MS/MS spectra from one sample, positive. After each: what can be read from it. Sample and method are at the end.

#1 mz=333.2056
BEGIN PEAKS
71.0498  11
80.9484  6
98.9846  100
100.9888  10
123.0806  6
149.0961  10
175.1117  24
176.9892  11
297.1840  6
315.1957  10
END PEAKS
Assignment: The ion is C20H29O4+. Some main peaks are unassigned, so the spectrum may be mixed. Retention 456 s.

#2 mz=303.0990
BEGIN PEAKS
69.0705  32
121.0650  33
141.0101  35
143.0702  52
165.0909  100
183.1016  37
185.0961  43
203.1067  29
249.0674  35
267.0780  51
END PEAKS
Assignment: Neutral losses: 2 H2O to 267.0780, 3 H2O to 249.0674. Ranked ion formulas (unconfirmed): C13H20O6P+ (81% of fragment height); C18H16NaO3+ (76% of fragment height). The first would be C13H19O6P as [M+H]+. Under C13H20O6P+: fragment formulas: 267.0780 C13H16O4P+, 249.0674 C13H14O3P+, 203.1067 C13H15O2+, 183.1016 C10H15O3+, 165.0909 C10H13O2+, 143.0702 C7H11O3+, 121.0650 C8H9O+, 69.0705 C5H9+. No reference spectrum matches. Retention 459 s.

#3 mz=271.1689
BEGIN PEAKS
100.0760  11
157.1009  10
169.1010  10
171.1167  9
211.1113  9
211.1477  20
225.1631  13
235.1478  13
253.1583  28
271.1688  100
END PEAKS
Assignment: The ion is C18H23O2+. Estimated probability 0.99. Retention 459 s.
Fragment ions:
- 157.1009 C12H13+
- 169.1010 C13H13+
- 171.1167 C13H15+
- 211.1477 C16H19+ (C2H4O2 lost)
- 235.1478 C18H19+ (2 H2O lost)
- 271.1688 C18H23O2+ (precursor)

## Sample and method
Organism listed for the study: Bathymodiolus antarcticus|1684310
Mass spectrometer: Q Exactive
Preparation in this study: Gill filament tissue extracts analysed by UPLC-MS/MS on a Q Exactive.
Material: gill filament
Project: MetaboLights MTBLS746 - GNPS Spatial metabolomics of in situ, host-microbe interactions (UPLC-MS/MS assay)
